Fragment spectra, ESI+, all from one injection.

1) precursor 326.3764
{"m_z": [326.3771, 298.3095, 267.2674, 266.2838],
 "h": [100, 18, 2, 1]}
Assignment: Ion formula probably C22H48N+. A better scan would help confirm this. Retention 21.3 min.

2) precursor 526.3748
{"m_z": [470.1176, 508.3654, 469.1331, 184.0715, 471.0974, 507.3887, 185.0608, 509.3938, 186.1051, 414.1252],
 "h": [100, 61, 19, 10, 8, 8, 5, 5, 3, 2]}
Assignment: Ion formula probably C26H55NO7P+. The selected precursor is its M+2 isotope peak. Retention 22.8 min.

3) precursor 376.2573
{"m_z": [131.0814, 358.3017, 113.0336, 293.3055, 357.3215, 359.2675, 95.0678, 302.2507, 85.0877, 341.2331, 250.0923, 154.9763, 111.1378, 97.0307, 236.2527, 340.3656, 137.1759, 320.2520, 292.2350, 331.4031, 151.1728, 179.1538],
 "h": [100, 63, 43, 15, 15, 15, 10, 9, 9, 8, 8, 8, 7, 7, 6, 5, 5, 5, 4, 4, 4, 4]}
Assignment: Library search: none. No formula scored well. Fragments with one fitting formula: 131.0814 C5H11N2O2+, 113.0336 C4H5N2O2+. Retention 24.8 min.

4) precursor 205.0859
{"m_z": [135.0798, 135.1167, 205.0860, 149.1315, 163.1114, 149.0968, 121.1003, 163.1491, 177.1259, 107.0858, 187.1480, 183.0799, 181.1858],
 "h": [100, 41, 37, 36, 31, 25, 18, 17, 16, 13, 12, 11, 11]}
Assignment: Ion formula probably C12H13O3+. A better scan would help confirm this. Retention 25.9 min.

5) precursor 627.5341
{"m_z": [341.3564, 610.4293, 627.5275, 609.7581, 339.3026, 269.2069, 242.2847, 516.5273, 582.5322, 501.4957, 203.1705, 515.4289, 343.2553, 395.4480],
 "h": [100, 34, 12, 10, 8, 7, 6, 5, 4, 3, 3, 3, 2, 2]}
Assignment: The ion is C41H71O4+. A better scan would help confirm this. Much of the strong signal is not assigned to this ion. Retention 26.0 min.

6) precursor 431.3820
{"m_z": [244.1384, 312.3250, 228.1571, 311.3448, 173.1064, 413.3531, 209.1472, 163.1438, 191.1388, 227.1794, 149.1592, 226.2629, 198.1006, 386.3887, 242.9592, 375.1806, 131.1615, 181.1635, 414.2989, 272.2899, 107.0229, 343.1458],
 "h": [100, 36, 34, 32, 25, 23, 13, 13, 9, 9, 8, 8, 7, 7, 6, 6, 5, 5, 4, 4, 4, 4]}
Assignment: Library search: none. No formula scored well. Fragments with one fitting formula: 173.1064 C11H13N2+, 163.1438 C7H19N2O2+. Retention 26.3 min.

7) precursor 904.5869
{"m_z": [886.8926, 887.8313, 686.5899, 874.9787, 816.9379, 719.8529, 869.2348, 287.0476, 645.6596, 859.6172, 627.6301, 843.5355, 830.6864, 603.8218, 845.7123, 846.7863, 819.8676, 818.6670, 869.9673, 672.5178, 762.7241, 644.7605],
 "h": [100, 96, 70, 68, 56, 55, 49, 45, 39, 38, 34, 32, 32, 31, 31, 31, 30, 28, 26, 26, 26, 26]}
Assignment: Ion formula probably C47H87NO13P+. Much of the strong signal is not assigned to this ion. Retention 27.0 min.

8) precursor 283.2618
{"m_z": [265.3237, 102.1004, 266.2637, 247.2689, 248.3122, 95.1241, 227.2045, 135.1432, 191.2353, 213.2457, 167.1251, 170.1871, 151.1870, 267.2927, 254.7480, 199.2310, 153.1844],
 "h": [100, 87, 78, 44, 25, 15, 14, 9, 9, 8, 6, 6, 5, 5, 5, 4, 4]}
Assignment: Ion formula probably C18H35O2+. Retention 27.1 min.

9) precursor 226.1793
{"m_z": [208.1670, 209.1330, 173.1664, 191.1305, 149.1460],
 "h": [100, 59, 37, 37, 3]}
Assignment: The ion is C13H24NO2+. A better scan would help confirm this. Retention 27.2 min.

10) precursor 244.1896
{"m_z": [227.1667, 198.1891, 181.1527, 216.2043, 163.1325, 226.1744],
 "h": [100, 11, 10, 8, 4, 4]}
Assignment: The ion is C13H26NO3+. This ion alone may not settle the call. Retention 27.5 min.

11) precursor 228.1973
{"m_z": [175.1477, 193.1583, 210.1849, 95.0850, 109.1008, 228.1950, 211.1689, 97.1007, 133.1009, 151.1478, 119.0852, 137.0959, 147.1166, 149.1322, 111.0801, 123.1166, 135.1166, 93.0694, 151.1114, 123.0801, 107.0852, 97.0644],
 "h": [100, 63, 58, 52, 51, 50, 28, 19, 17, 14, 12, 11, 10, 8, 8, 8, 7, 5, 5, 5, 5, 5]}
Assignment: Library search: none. No formula scored well. Fragments with one fitting formula: 151.1478 C11H19+, 123.1166 C9H15+, 111.0801 C7H11O+, 109.1008 C8H13+, 97.1007 C7H13+, 95.0850 C7H11+. Retention 28.2 min.

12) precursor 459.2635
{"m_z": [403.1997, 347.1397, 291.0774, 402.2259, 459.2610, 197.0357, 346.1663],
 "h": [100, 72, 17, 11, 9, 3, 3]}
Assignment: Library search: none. Tentative formulas, best first: C27H40O4P+ (90% of fragment height). The first would be C27H39O4P as [M+H]+. Assuming C27H40O4P+: fragments: 403.1997 C23H32O4P+, 347.1397 C19H24O4P+, 291.0774 C15H16O4P+. Retention 29.2 min.

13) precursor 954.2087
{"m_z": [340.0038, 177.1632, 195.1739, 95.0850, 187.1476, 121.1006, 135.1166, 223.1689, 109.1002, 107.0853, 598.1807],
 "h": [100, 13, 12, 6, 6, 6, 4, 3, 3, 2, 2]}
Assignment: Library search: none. No formula scored well. Fragments with one fitting formula: 121.1006 C9H13+, 95.0850 C7H11+. Retention 30.6 min.

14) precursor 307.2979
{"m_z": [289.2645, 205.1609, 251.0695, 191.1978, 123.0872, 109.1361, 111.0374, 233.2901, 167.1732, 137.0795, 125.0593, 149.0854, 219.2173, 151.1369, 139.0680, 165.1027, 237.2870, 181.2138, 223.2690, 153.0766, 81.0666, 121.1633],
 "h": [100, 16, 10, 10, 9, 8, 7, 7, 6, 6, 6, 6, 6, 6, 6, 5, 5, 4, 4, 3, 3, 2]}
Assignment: The ion is C21H39O+. A better scan would help confirm this. Much of the strong signal is not assigned to this ion. Retention 30.9 min.

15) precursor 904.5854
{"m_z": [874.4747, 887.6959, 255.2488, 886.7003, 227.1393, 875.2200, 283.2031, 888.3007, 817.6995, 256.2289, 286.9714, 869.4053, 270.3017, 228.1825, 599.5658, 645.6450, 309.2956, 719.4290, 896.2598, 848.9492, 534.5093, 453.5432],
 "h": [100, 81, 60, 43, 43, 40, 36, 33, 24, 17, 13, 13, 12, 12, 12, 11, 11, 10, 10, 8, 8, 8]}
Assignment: Ion formula probably C47H87NO13P+. Much of the strong signal is not assigned to this ion. Retention 32.4 min.

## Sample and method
Sample origin: Homo sapiens
MS platform: LTQ Orbitrap Velos
Treatment: icMERS-CoV infection
Time: 12 h
Extract: MPLEx chloroform phase (lipids)
Material: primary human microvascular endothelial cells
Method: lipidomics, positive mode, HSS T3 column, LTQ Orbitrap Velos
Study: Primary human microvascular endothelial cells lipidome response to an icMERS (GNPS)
